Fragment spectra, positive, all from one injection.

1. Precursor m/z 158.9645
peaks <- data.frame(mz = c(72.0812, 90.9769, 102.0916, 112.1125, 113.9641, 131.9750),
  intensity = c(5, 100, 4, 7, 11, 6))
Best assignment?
Likely inorganic or metal-containing ion. A better scan would help confirm this. It comes off at 321 s.

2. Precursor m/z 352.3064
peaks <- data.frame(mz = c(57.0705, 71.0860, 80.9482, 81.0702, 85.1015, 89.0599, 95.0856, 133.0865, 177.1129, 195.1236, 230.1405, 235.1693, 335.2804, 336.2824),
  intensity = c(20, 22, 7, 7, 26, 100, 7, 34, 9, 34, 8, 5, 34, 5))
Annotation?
Tentatively 2-[2-[2-(2-decoxyethoxy)ethoxy]ethoxy]ethanol, CCCCCCCCCCOCCOCCOCCOCCO or a related isomer (C18H38O5, [M+NH4]+). Class: Organooxygen compounds. It comes off at 322 s.
Peak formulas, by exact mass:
- 335.2804 C18H39O5+ (loss of NH3)
- 195.1236 C8H19O5+
- 95.0856 C7H11+
- 85.1015 C6H13+
- 81.0702 C6H9+
- 71.0860 C5H11+
- 57.0705 C4H9+
Chance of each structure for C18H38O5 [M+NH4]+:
- 0.60 2-[2-[2-(2-decoxyethoxy)ethoxy]ethoxy]ethanol, CCCCCCCCCCOCCOCCOCCOCCO
- 0.07 2-[2-[2-[2-(8-methylnonoxy)ethoxy]ethoxy]ethoxy]ethanol, CC(C)CCCCCCCOCCOCCOCCOCCO
- 0.33 not listed

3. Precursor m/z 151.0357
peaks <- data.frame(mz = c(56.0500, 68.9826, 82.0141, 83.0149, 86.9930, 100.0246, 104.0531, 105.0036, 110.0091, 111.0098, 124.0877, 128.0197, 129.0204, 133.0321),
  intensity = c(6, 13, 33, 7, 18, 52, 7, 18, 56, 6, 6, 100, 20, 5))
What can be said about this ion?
Reads as magnesium adduct ion (MgC5H7N2O2+). It comes off at 323 s.

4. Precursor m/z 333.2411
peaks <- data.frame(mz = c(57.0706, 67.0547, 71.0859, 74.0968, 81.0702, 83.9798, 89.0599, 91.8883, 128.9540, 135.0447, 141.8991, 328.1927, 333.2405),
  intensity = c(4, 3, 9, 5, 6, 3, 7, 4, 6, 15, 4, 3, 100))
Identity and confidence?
Ion formula probably C19H34NaO3+. It comes off at 323 s.

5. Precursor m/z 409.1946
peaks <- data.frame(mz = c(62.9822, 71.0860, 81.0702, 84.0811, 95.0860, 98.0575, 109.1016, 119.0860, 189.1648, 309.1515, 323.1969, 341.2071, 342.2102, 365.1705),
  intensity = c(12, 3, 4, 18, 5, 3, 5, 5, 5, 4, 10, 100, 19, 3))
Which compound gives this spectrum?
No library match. No formula scored well. Small ions: 119.0860 C9H11+, 109.1016 C8H13+, 84.0811 C5H10N+. It comes off at 323 s.

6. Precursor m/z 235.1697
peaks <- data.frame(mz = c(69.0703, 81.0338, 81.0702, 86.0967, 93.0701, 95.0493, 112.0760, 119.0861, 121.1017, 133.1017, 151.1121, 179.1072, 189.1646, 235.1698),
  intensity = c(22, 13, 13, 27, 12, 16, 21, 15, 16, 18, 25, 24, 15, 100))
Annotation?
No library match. No formula scored well. Precursor loses CH2O2 to 189.1646, C4H8 to 179.1072. Small ions: 151.1121 C10H15O+, 133.1017 C10H13+, 121.1017 C9H13+, 119.0861 C9H11+, 95.0493 C6H7O+, 93.0701 C7H9+, 86.0967 C5H12N+, 81.0702 C6H9+, 81.0338 C5H5O+, 69.0703 C5H9+. It comes off at 324 s.

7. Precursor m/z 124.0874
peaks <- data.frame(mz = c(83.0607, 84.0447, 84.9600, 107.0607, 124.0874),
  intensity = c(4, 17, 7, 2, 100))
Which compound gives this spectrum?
Ion formula probably C6H10N3+. It comes off at 325 s.

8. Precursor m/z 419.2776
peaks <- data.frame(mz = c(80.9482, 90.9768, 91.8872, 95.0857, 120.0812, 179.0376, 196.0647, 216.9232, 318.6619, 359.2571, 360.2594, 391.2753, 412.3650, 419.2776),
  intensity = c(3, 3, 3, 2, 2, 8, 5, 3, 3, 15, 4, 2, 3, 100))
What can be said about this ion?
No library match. No formula scored well. Precursor loses C2H4O2 to 359.2571. Small ions: 120.0812 C8H10N+, 95.0857 C7H11+. It comes off at 325 s.

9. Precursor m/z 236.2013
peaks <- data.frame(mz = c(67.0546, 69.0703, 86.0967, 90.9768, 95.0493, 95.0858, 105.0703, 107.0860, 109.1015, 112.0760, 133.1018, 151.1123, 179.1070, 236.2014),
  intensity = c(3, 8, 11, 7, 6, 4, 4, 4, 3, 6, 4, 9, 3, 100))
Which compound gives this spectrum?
Likely the lipid FA 10:2 amide of piperidine (C15H25NO, [M+H]+). It comes off at 325 s.
Peak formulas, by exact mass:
- 236.2014 precursor
- 151.1123 C10H15O+ (loss of C5H11N)
- 133.1018 C10H13+
- 112.0760 C6H10NO+
- 109.1015 C8H13+
- 107.0860 C8H11+
- 105.0703 C8H9+
- 95.0858 C7H11+
- 95.0493 C6H7O+
- 86.0967 C5H12N+
- 69.0703 C5H9+
- 67.0546 C5H7+

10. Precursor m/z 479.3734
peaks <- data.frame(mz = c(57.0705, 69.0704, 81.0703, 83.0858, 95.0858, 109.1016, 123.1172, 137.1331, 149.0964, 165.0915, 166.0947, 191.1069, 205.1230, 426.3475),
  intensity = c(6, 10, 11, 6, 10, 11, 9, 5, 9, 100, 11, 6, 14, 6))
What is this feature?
Tentatively Cc1c(C)c2c(c(C)c1O)CCC(C)(CCCC(C)CCCC(C)(O)CCC(O)C(C)(C)O)O2 or a related isomer (C29H50O5, [M+H]+). Class: Prenol lipids. It comes off at 326 s.
Peak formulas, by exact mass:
- 205.1230 C13H17O2+
- 191.1069 C12H15O2+
- 165.0915 C10H13O2+
- 149.0964 C10H13O+
- 137.1331 C10H17+
- 123.1172 C9H15+
- 109.1016 C8H13+
- 95.0858 C7H11+
- 83.0858 C6H11+
- 81.0703 C6H9+
- 69.0704 C5H9+
- 57.0705 C4H9+
Chance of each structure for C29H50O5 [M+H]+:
- 0.11 Cc1c(C)c2c(c(C)c1O)CCC(C)(CCCC(C)CCCC(C)(O)CCC(O)C(C)(C)O)O2
- 0.06 CCC(O)C(O)CCC(C)(O)CCCC(C)CCCC1(C)CCc2c(C)c(O)c(C)c(C)c2O1
- 0.04 Cc1c(C)c2c(c(C)c1O)CCC(C)(CCCC(CO)CCCC(CO)CCCC(C)CO)O2
- 0.79 not listed

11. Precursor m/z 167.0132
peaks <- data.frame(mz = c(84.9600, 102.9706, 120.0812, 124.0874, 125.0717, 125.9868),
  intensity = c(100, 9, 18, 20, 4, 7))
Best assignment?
Reads as calcium adduct ion (CaC5H7N2O2+). It comes off at 327 s.

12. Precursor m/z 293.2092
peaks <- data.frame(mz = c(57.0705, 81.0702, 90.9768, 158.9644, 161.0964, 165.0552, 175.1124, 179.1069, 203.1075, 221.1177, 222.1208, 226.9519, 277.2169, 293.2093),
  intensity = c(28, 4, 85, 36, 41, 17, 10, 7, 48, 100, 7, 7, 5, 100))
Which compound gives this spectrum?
The ion is C16H30NaO3+. Another ion of the same compound would help confirm this. Much of the strong signal is not assigned to this ion. It comes off at 328 s.

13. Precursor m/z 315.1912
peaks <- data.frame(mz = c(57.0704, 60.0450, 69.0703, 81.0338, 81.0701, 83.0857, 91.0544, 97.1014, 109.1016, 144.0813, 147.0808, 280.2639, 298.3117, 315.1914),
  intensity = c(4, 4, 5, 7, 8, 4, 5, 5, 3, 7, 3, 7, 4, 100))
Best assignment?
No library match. Candidate ion formulas, none certain: C15H27N2O5+, score 0.09. Small ions: 144.0813 C10H10N+, 109.1016 C8H13+, 97.1014 C7H13+, 91.0544 C7H7+, 83.0857 C6H11+, 81.0701 C6H9+, 81.0338 C5H5O+, 69.0703 C5H9+, 60.0450 C2H6NO+, 57.0704 C4H9+. It comes off at 329 s.

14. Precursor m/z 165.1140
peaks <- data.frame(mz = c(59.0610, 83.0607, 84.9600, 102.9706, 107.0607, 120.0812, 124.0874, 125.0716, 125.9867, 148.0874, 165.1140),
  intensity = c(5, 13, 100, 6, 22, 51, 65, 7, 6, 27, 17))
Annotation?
The ion is C8H13N4+. It comes off at 330 s.

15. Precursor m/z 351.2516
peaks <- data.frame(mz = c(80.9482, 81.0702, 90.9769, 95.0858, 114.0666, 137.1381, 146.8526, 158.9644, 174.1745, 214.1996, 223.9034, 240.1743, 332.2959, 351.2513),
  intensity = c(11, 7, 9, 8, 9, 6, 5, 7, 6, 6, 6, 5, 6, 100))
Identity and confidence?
Ion formula probably C19H36NaO4+. A better scan would help confirm this. It comes off at 331 s.

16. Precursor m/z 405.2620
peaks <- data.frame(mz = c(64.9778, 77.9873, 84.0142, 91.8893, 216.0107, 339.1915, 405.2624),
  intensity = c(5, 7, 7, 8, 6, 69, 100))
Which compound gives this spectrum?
The ion is C22H38NaO5+. Another ion of the same compound would help confirm this. It comes off at 331 s.

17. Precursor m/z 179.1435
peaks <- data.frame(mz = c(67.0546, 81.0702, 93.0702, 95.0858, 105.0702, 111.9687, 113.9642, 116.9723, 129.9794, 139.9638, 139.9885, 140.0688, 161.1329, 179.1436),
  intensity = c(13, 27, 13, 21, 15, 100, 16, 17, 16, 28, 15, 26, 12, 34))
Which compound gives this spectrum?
The ion is C12H19O+. Much of the strong signal is not assigned to this ion. It comes off at 332 s.

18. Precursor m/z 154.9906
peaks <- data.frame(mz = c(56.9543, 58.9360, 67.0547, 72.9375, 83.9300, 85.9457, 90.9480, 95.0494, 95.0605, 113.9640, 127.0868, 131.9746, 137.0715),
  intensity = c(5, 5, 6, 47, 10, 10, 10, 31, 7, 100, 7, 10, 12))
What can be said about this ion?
Likely inorganic or metal-containing ion. It comes off at 332 s.

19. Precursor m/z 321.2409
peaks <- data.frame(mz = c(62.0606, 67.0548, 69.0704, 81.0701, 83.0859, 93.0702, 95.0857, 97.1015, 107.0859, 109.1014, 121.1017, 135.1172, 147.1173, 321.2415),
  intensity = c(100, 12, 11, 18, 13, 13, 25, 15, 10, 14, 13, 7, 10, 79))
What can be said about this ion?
The ion is C18H34NaO3+. It comes off at 333 s.
Peak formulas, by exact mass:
- 321.2415 precursor
- 147.1173 C11H15+
- 135.1172 C10H15+
- 121.1017 C9H13+
- 109.1014 C8H13+
- 107.0859 C8H11+
- 97.1015 C7H13+
- 95.0857 C7H11+
- 93.0702 C7H9+
- 83.0859 C6H11+
- 81.0701 C6H9+
- 69.0704 C5H9+
- 67.0548 C5H7+
Chance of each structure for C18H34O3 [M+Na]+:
- 0.28 FA 18:1+1O, CCCCCCCCC1OC1CCCCCCCC(=O)O
- 0.72 not listed

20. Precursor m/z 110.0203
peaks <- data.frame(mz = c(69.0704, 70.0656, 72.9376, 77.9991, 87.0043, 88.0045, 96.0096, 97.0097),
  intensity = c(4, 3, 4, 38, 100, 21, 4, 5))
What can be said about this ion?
Reads as magnesium adduct ion (MgC2H4N3O+). It comes off at 334 s.

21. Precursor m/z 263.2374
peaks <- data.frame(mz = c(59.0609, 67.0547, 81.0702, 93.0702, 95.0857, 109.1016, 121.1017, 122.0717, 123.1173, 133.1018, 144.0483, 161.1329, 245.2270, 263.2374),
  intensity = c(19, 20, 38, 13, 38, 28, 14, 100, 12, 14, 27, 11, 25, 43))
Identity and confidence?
The ion is C18H31O+. It comes off at 334 s.
Peak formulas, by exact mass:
- 263.2374 precursor
- 245.2270 C18H29+ (loss of H2O)
- 161.1329 C12H17+
- 133.1018 C10H13+
- 123.1173 C9H15+
- 121.1017 C9H13+
- 109.1016 C8H13+
- 95.0857 C7H11+
- 93.0702 C7H9+
- 81.0702 C6H9+
- 67.0547 C5H7+

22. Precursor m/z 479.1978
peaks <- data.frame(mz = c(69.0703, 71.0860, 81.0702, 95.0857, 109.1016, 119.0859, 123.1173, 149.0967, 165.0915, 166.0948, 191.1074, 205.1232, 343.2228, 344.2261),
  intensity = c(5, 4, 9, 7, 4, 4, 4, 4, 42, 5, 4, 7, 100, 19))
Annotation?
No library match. No formula scored well. Small ions: 95.0857 C7H11+, 81.0702 C6H9+, 69.0703 C5H9+. It comes off at 335 s.

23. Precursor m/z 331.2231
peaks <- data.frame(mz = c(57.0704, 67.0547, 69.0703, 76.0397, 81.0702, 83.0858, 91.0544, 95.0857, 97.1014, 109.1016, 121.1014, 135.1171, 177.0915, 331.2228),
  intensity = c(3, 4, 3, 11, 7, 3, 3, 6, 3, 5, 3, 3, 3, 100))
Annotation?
Ion formula probably C16H31N2O5+. The call may need more than this one scan. It comes off at 335 s.
Peak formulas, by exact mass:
- 331.2228 precursor
- 177.0915 C11H13O2+
- 135.1171 C10H15+
- 121.1014 C9H13+
- 109.1016 C8H13+
- 97.1014 C7H13+
- 95.0857 C7H11+
- 91.0544 C7H7+
- 83.0858 C6H11+
- 81.0702 C6H9+
- 76.0397 C2H6NO2+
- 69.0703 C5H9+
- 67.0547 C5H7+
- 57.0704 C4H9+

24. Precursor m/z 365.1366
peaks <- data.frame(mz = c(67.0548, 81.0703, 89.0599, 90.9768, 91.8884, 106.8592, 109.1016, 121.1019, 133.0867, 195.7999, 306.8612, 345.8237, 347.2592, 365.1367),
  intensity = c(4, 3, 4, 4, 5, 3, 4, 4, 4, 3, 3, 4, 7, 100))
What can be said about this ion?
Ion formula probably C20H22NaO5+. Another ion of the same compound would help confirm this. It comes off at 336 s.

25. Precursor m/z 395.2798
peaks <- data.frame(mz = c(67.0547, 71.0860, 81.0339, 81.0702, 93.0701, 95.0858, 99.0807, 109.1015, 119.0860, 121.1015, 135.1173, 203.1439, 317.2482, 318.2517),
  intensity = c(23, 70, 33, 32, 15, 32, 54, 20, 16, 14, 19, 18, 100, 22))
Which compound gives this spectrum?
Likely formula C23H38O5 ([M+H]+, ion C23H39O5+). Another ion of the same compound would help confirm this. It comes off at 337 s.
Peak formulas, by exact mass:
- 317.2482 C21H33O2+ (loss of C2H6O3)
- 203.1439 C14H19O+
- 135.1173 C10H15+
- 121.1015 C9H13+
- 119.0860 C9H11+
- 109.1015 C8H13+
- 99.0807 C6H11O+
- 95.0858 C7H11+
- 93.0701 C7H9+
- 81.0702 C6H9+
- 81.0339 C5H5O+
- 71.0860 C5H11+
- 67.0547 C5H7+

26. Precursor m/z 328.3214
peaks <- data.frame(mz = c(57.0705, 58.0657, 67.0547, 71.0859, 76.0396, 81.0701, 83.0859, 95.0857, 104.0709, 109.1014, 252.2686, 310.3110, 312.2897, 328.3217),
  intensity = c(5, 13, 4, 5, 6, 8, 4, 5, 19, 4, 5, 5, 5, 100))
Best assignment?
The ion is C20H42NO2+. A better scan would help confirm this. It comes off at 337 s.
Peak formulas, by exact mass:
- 328.3217 precursor
- 312.2897 C19H38NO2+ (loss of CH4)
- 310.3110 C20H40NO+ (loss of H2O)
- 252.2686 C17H34N+ (loss of C3H8O2)
- 109.1014 C8H13+
- 104.0709 C4H10NO2+
- 95.0857 C7H11+
- 83.0859 C6H11+
- 81.0701 C6H9+
- 76.0396 C2H6NO2+
- 71.0859 C5H11+
- 67.0547 C5H7+
- 58.0657 C3H8N+
- 57.0705 C4H9+

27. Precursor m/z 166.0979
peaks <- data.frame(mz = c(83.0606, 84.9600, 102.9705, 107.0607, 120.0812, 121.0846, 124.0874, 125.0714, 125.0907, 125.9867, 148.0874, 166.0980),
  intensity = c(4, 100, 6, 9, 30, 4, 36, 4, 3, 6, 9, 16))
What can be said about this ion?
Likely formula C8H11N3O ([M+H]+, ion C8H12N3O+). Much of the strong signal is not assigned to this ion. It comes off at 338 s.

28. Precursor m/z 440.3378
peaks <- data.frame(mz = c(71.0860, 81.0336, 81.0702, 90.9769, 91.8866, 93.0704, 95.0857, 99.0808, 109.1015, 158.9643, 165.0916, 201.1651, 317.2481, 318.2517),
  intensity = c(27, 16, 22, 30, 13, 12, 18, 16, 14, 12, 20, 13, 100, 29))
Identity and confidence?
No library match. No formula scored well. Small ions: 165.0916 C10H13O2+, 109.1015 C8H13+, 99.0808 C6H11O+, 95.0857 C7H11+, 93.0704 C7H9+, 81.0702 C6H9+, 81.0336 C5H5O+, 71.0860 C5H11+. It comes off at 339 s.

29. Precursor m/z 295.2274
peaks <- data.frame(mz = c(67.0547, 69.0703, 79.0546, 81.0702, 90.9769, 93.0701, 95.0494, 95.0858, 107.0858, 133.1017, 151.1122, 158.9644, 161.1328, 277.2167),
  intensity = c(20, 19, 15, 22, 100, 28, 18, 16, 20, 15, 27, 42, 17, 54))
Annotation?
Likely formula C18H30O3 ([M+H]+, ion C18H31O3+). It comes off at 339 s.
Peak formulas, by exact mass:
- 277.2167 C18H29O2+ (loss of H2O)
- 161.1328 C12H17+
- 151.1122 C10H15O+
- 133.1017 C10H13+
- 107.0858 C8H11+
- 95.0858 C7H11+
- 95.0494 C6H7O+
- 93.0701 C7H9+
- 81.0702 C6H9+
- 79.0546 C6H7+
- 69.0703 C5H9+
- 67.0547 C5H7+

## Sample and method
Organism or sample type: Homo sapiens
Acquired on: Q Exactive
Study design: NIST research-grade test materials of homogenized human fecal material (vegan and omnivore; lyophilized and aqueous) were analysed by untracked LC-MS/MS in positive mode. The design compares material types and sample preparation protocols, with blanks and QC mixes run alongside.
Extract: methanol-water (1:1)
Method: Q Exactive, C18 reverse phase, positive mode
Treatment: omnivore diet
Material form: aqueous
Material: feces
Study: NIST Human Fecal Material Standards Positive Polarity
